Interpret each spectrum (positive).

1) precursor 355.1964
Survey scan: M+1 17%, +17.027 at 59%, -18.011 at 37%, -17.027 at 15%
Masse 185.0911, Int. 100 <C8H13N2O3+>
Masse 72.0803, Int. 80 <C4H10N+>
Masse 70.0647, Int. 75 <C4H8N+>
Masse 256.1287, Int. 50
Masse 86.0959, Int. 40 <C5H12N+>
Masse 228.1332, Int. 31 <C10H18N3O3+>
Masse 128.0697, Int. 29 <C6H10NO2+>
Masse 293.0868, Int. 23
Masse 87.9215, Int. 22
Masse 227.9649, Int. 19
Masse 154.9987, Int. 19
Masse 100.1070, Int. 19
Masse 68.0191, Int. 18
Annotation: Tentative composition C16H27N4O5+. Eluted at 185 s. Energy setting: 35.

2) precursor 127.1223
Masse 127.1223, Int. 100 <C7H15N2+ (precursor)>
Masse 85.0755, Int. 57 <C4H9N2+>
Masse 84.0677, Int. 28
Masse 85.0279, Int. 4
Masse 97.0754, Int. 3 <C5H9N2+>
Masse 82.0646, Int. 2 <C5H8N+>
Masse 55.0413, Int. 2
Masse 58.0648, Int. 2
Masse 70.0647, Int. 2
Masse 53.0383, Int. 2
Masse 109.0278, Int. 2
Masse 56.0492, Int. 1
Masse 111.0909, Int. 1
Masse 110.0959, Int. 1
Annotation: Tentatively 2-butyl-4,5-dihydro-1H-imidazole, CCCCC1=NCCN1 (C7H14N2, [M+H]+). The spectrum may be mixed. Eluted at 185 s. Energy setting: 35.
Ranked candidates for C7H14N2 [M+H]+: 2-butyl-4,5-dihydro-1H-imidazole, CCCCC1=NCCN1 (0.52); 4-butyl-2,3-dihydro-1H-imidazole, CCCCC1=CNCN1 (0.05); none of these (0.43)

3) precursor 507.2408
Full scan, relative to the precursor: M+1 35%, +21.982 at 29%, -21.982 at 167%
Masse 265.1144, Int. 100 <C11H18N2NaO4+>
Masse 152.0309, Int. 6 <C5H7NNaO3+>
Masse 89.0592, Int. 4 <C4H9O2+>
Masse 306.1415, Int. 4
Masse 501.7700, Int. 3
Masse 267.8775, Int. 3
Masse 429.0902, Int. 3
Masse 347.3886, Int. 3
Annotation: Tentative composition C22H36N4NaO8+. Eluted at 185 s. Energy setting: 35.

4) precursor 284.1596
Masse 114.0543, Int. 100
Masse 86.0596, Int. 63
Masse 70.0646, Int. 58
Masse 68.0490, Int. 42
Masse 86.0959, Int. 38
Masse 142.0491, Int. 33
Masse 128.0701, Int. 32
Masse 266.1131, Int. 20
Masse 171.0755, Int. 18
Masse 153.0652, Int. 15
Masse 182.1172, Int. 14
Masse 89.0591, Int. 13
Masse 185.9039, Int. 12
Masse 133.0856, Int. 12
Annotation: Formula: undetermined. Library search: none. The spectrum may be mixed. Eluted at 186 s. Energy setting: 35.

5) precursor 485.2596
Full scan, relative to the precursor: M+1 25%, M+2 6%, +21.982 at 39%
Masse 243.1327, Int. 100 <C11H19N2O4+>
Masse 197.1274, Int. 50 <C10H17N2O2+>
Masse 132.1012, Int. 40 <C6H14NO2+>
Masse 86.0959, Int. 36 <C5H12N+>
Masse 84.0439, Int. 21 <C4H6NO+>
Masse 225.1223, Int. 5 <C11H17N2O3+>
Masse 129.0650, Int. 3
Masse 141.0652, Int. 3
Masse 70.0647, Int. 2
Masse 245.2775, Int. 1
Masse 188.8543, Int. 1
Masse 69.0171, Int. 1
Masse 371.4406, Int. 1
Annotation: Tentative composition C22H37N4O8+. Class: Carboxylic acids and derivatives. Eluted at 186 s. Energy setting: 35.

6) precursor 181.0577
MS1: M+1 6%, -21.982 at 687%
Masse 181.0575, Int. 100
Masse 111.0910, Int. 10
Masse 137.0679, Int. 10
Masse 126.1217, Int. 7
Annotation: Tentative composition C6H10N2NaO3+. Eluted at 188 s. Energy setting: 35.

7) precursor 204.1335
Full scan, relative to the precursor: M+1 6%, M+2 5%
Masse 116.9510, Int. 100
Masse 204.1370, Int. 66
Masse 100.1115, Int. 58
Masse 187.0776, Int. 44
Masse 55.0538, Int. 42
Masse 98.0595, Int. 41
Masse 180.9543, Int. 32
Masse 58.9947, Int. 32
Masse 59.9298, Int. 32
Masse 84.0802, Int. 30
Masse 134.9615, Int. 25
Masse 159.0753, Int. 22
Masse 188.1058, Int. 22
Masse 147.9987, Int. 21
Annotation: Neutral losses: C2H7N to 159.0753. Formula: undetermined. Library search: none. Eluted at 189 s. Energy setting: 35.

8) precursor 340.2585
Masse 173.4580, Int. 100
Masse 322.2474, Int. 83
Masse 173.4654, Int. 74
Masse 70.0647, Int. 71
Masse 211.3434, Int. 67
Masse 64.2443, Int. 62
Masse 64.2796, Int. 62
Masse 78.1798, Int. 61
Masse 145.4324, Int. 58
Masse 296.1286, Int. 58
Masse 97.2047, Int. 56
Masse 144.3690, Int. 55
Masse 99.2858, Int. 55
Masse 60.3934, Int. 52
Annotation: The ion is C18H34N3O3+. Much of the strong signal is not assigned to this ion. Eluted at 191 s. Energy setting: 35.

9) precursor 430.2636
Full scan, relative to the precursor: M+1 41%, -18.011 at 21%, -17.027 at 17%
Masse 86.0958, Int. 100
Masse 133.0850, Int. 84 <C6H13O3+>
Masse 296.1600, Int. 83 <C16H24O5+•>
Masse 103.0383, Int. 76 <C4H7O3+>
Masse 87.0435, Int. 74 <C4H7O2+>
Masse 126.0543, Int. 65
Masse 89.0592, Int. 64 <C4H9O2+>
Masse 76.0830, Int. 55
Masse 178.0936, Int. 52
Masse 267.1525, Int. 47
Masse 89.0318, Int. 47
Masse 88.9135, Int. 42
Masse 95.8889, Int. 41
Masse 80.0341, Int. 36
Annotation: The ion is C18H40NO10+. A better scan would help confirm this. Eluted at 193 s. Energy setting: 35.

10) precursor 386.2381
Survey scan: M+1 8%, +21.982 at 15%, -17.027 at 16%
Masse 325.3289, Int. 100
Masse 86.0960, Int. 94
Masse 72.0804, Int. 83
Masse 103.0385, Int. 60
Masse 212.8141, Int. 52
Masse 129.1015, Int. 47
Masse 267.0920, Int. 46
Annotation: The ion is C16H36NO9+. A better scan would help confirm this. Much of the strong signal is not assigned to this ion. Eluted at 194 s. Energy setting: 35.

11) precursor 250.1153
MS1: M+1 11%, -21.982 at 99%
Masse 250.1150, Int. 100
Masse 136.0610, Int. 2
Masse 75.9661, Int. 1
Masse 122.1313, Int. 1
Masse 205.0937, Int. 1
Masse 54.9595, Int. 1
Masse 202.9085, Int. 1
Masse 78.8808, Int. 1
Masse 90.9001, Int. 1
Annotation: The ion is C10H17N3NaO3+. This ion alone may not settle the call. Eluted at 195 s. Energy setting: 35.

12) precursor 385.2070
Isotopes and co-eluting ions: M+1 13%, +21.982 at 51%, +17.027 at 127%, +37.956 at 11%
Masse 86.0959, Int. 100 <C5H12N+>
Masse 129.1014, Int. 70 <C6H13N2O+>
Masse 72.0803, Int. 65 <C4H10N+>
Masse 324.3247, Int. 55
Masse 98.0594, Int. 33 <C5H8NO+>
Masse 268.1644, Int. 28 <C13H22N3O3+>
Masse 126.0543, Int. 24 <C6H8NO2+>
Masse 70.0646, Int. 24 <C4H8N+>
Masse 155.0806, Int. 18 <C7H11N2O2+>
Masse 183.0755, Int. 13 <C8H11N2O3+>
Masse 354.1199, Int. 9
Masse 334.3404, Int. 9
Masse 238.7266, Int. 9
Masse 345.7987, Int. 9
Annotation: Likely formula C17H28N4O6 ([M+H]+, ion C17H29N4O6+). This ion alone may not settle the call. Eluted at 196 s. Energy setting: 35.

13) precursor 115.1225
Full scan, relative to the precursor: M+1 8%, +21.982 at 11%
Masse 115.1223, Int. 100 <C6H15N2+ (precursor)>
Masse 81.0694, Int. 52
Masse 70.0647, Int. 39 <C4H8N+>
Masse 79.0537, Int. 13
Masse 58.0522, Int. 9
Masse 57.0695, Int. 7 <C4H9+>
Masse 71.0600, Int. 6 <C3H7N2+>
Masse 98.0959, Int. 5 <C6H12N+>
Masse 55.0539, Int. 3 <C4H7+>
Masse 53.0094, Int. 2
Annotation: Likely formula C6H14N2 ([M+H]+, ion C6H15N2+). Class: Organonitrogen compounds. Eluted at 197 s. Energy setting: 35.
Ranked candidates for C6H14N2 [M+H]+: hexanimidamide, CCCCCC(=N)N (0.23); 4-methylpentanimidamide, CC(C)CCC(=N)N (0.05); none of these (0.72)

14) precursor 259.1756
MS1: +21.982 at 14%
Masse 98.0595, Int. 100 <C5H8NO+>
Masse 169.0964, Int. 53 <C8H13N2O2+>
Masse 126.0543, Int. 51 <C6H8NO2+>
Masse 197.0912, Int. 37
Masse 70.0647, Int. 13 <C4H8N+>
Masse 214.1174, Int. 3
Masse 120.0802, Int. 3
Masse 196.1072, Int. 3
Masse 115.0962, Int. 2
Masse 164.0085, Int. 2
Masse 180.1933, Int. 2
Masse 78.9104, Int. 2
Annotation: Tentative composition C11H23N4O3+. Class: Carboxylic acids and derivatives. Eluted at 197 s. Energy setting: 35.

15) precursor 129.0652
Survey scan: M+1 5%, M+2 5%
Masse 129.0652, Int. 100 <C5H9N2O2+ (precursor)>
Masse 86.0595, Int. 98 <C4H8NO+>
Masse 58.0647, Int. 73 <C3H8N+>
Masse 55.0541, Int. 10 <C4H7+>
Masse 64.0171, Int. 9 <C4H2N+>
Masse 110.9131, Int. 8
Masse 84.1198, Int. 8
Masse 73.9570, Int. 8
Annotation: Tentatively 5,6-dihydro thymine, CC1CNC(=O)NC1=O (C5H8N2O2, [M+H]+). Eluted at 197 s. Energy setting: 35.
Ranked candidates: 5,6-dihydro thymine, CC1CNC(=O)NC1=O as [M+H]+ (0.53); beta-Ureidoisobutyric acid, CC(CNC(N)=O)C(=O)O as [M+H-H2O]+ (0.03); none of these (0.44)

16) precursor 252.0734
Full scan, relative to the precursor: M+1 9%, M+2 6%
Masse 100.0751, Int. 100 <C5H10NO+>
Masse 70.0646, Int. 24 <C4H8N+>
Masse 61.0226, Int. 16
Annotation: Likely formula C9H15N3O3 ([M+K]+, ion C9H15KN3O3+). Class: Carboxylic acids and derivatives. This ion alone may not settle the call. Eluted at 197 s. Energy setting: 35.

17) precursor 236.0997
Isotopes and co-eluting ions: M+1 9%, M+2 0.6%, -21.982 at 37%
Masse 236.0994, Int. 100 <C9H15N3NaO3+ (precursor)>
Masse 91.0536, Int. 1 <C7H7+>
Masse 191.0782, Int. 1 <C8H12N2NaO2+>
Masse 218.0887, Int. 1 <C9H13N3NaO2+>
Annotation: Tentative composition C9H15N3NaO3+. Eluted at 197 s. Energy setting: 35.
Ranked candidates for C9H15N3O3 [M+Na]+: N#CCCCNC(CCC(N)=O)C(=O)O (in silico) (0.07); CCC(C(N)=O)N1CC(C(N)=O)CC1=O (0.04); none of these (0.89)

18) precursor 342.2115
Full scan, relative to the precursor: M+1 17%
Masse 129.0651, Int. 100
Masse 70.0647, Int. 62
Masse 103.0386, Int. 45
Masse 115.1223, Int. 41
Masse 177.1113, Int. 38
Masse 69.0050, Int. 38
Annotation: Tentative composition C14H32NO8+. A better scan would help confirm this. Much of the strong signal is not assigned to this ion. Eluted at 198 s. Energy setting: 35.

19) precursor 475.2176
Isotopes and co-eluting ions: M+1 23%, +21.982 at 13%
Masse 251.1016, Int. 100 <C12H15N2O4+>
Masse 99.0547, Int. 60 <C4H7N2O+>
Masse 205.0962, Int. 53 <C11H13N2O2+>
Masse 86.0959, Int. 34 <C5H12N+>
Masse 197.1275, Int. 27 <C10H17N2O2+>
Masse 182.0804, Int. 24 <C9H12NO3+>
Masse 136.0749, Int. 23 <C8H10NO+>
Masse 107.0486, Int. 21 <C7H7O+>
Masse 225.1225, Int. 18 <C11H17N2O3+>
Masse 165.0541, Int. 17 <C9H9O3+>
Masse 188.0700, Int. 16 <C11H10NO2+>
Masse 177.1013, Int. 12 <C10H13N2O+>
Masse 84.0440, Int. 11 <C4H6NO+>
Masse 305.7677, Int. 7
Annotation: Likely formula C23H30N4O7 ([M+H]+, ion C23H31N4O7+). Eluted at 198 s. Energy setting: 35.

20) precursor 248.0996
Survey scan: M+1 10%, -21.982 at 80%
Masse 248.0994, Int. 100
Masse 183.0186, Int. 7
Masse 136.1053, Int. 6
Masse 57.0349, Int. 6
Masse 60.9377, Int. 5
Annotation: The ion is C10H15N3NaO3+. This ion alone may not settle the call. Eluted at 199 s. Energy setting: 35.

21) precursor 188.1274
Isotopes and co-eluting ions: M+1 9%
Masse 142.1219, Int. 100 <C8H16NO+>
Masse 188.1273, Int. 28 <C9H18NO3+ (precursor)>
Masse 86.0595, Int. 20 <C4H8NO+>
Masse 55.0538, Int. 10 <C4H7+>
Masse 127.0985, Int. 6
Masse 112.0751, Int. 5 <C6H10NO+>
Masse 98.0958, Int. 3
Masse 58.0647, Int. 3
Masse 70.0647, Int. 2
Masse 82.0646, Int. 2
Masse 96.0801, Int. 1
Masse 56.0491, Int. 1
Masse 100.0751, Int. 1
Annotation: Likely 4-methyl-2-(2-oxopropylamino)pentanoic acid, CC(=O)CNC(CC(C)C)C(=O)O or a close isomer (C9H17NO3, [M+H]+). Class: Carboxylic acids and derivatives. Eluted at 201 s. Energy setting: 35.
Ranked candidates for C9H17NO3 [M+H]+: 4-methyl-2-(2-oxopropylamino)pentanoic acid, CC(=O)CNC(CC(C)C)C(=O)O (0.73); CC(C)CC(NC(C)C=O)C(=O)O (0.06); none of these (0.21)

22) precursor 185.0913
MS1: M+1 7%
Masse 185.0912, Int. 100 <C8H13N2O3+ (precursor)>
Masse 82.0646, Int. 76 <C5H8N+>
Masse 116.9713, Int. 57
Masse 117.9790, Int. 50
Masse 139.0858, Int. 36 <C7H11N2O+>
Masse 70.0647, Int. 29 <C4H8N+>
Masse 86.0595, Int. 29 <C4H8NO+>
Masse 79.0537, Int. 19 <C6H7+>
Masse 98.0595, Int. 19 <C5H8NO+>
Masse 96.0803, Int. 19 <C6H10N+>
Masse 81.0695, Int. 19 <C6H9+>
Masse 54.0335, Int. 14 <C3H4N+>
Masse 68.0492, Int. 14 <C4H6N+>
Masse 98.9608, Int. 13
Annotation: Tentative composition C8H13N2O3+. Eluted at 202 s. Energy setting: 35.
Ranked candidates for C8H12N2O3 [M+H]+: 1-(2-cyanoethyl)-1-oxidopyrrolidin-1-ium-2-carboxylic acid, N#CCC[N+]1([O-])CCCC1C(=O)O (0.08); CN1CC(=O)N2CC(O)CC2C1=O (0.06); none of these (0.86)

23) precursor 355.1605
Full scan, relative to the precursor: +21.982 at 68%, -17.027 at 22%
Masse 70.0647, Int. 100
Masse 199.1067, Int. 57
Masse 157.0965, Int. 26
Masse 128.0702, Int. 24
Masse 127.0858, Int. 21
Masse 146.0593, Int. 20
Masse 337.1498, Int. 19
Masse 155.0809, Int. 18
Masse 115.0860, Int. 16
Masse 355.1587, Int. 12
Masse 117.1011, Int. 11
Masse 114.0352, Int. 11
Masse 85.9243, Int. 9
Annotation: Neutral losses: H2O to 337.1498. Tentative formulas, best first: C15H23N4O6+ (89% of fragment height). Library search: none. Eluted at 203 s. Energy setting: 35.

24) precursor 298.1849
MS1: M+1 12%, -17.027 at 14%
Masse 86.0595, Int. 100
Masse 59.0600, Int. 75
Masse 142.0854, Int. 67
Masse 72.0803, Int. 46
Masse 87.0436, Int. 45 <C4H7O2+>
Masse 60.0798, Int. 41
Masse 103.0383, Int. 40 <C4H7O3+>
Masse 70.0648, Int. 37
Masse 67.9931, Int. 36
Masse 70.9824, Int. 33
Masse 170.0803, Int. 30
Masse 67.9950, Int. 29
Masse 115.8918, Int. 28
Masse 130.0576, Int. 24
Annotation: The ion is C12H28NO7+. A better scan would help confirm this. Eluted at 203 s. Energy setting: 35.

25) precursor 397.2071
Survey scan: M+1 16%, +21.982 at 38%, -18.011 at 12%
Masse 128.0699, Int. 100 <C6H10NO2+>
Masse 70.0647, Int. 27 <C4H8N+>
Masse 269.1118, Int. 23 <C12H17N2O5+>
Masse 379.1965, Int. 15 <C18H27N4O5+>
Masse 156.0645, Int. 14 <C7H10NO3+>
Masse 351.1088, Int. 9
Masse 72.0804, Int. 8 <C4H10N+>
Masse 123.0779, Int. 8
Masse 241.1171, Int. 8 <C11H17N2O4+>
Masse 75.9277, Int. 8
Masse 394.1562, Int. 8
Masse 134.0808, Int. 7 <C5H12NO3+>
Annotation: Tentative composition C18H29N4O6+. Eluted at 205 s. Energy setting: 35.

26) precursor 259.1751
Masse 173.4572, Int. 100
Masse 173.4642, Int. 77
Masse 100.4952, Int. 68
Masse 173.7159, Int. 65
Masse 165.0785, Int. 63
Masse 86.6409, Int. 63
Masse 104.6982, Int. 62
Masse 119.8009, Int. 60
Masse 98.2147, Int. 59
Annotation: Tentative composition C11H23N4O3+. A better scan would help confirm this. Much of the strong signal is not assigned to this ion. Eluted at 205 s. Energy setting: 35.

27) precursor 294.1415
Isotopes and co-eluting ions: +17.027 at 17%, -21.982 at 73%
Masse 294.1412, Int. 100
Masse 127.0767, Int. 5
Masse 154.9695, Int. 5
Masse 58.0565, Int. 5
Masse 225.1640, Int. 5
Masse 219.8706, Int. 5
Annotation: The ion is C12H21N3NaO4+. This ion alone may not settle the call. Eluted at 206 s. Energy setting: 35.

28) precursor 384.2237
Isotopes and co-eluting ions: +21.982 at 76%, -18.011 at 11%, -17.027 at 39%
Masse 70.0647, Int. 100 <C4H8N+>
Masse 239.1383, Int. 13 <C12H19N2O3+>
Masse 169.0972, Int. 13 <C8H13N2O2+>
Masse 86.0959, Int. 12 <C5H12N+>
Masse 181.0958, Int. 12 <C9H13N2O2+>
Masse 296.1597, Int. 12 <C14H22N3O4+>
Masse 281.8986, Int. 9
Masse 243.1437, Int. 8 <C10H19N4O3+>
Masse 362.1635, Int. 8
Masse 117.0905, Int. 8 <C6H13O2+>
Masse 82.9983, Int. 8
Annotation: Tentative composition C17H30N5O5+. Eluted at 206 s. Energy setting: 35.

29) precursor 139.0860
Masse 121.0390, Int. 100
Masse 93.0442, Int. 81 <C5H5N2+>
Masse 68.0490, Int. 34 <C4H6N+>
Masse 95.0599, Int. 23 <C5H7N2+>
Masse 66.0334, Int. 14 <C4H4N+>
Masse 139.0861, Int. 5 <C7H11N2O+ (precursor)>
Masse 97.0392, Int. 4 <C4H5N2O+>
Masse 111.0911, Int. 4
Masse 124.0988, Int. 3
Masse 94.0646, Int. 2
Masse 70.0647, Int. 2
Masse 102.8584, Int. 2
Annotation: Likely formula C7H10N2O ([M+H]+, ion C7H11N2O+). The spectrum may be mixed. Eluted at 207 s. Energy setting: 35.

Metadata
Species: Homo sapiens
Mass spectrometer: Obitrap ID-X Tribrid
This injection: clinical group: deceased body donor; time: 2-10 days (fresh, pre-placement); method: HILIC, positive ESI, metabolomics; material: tibial bone; decomposition stage: Fresh
Project: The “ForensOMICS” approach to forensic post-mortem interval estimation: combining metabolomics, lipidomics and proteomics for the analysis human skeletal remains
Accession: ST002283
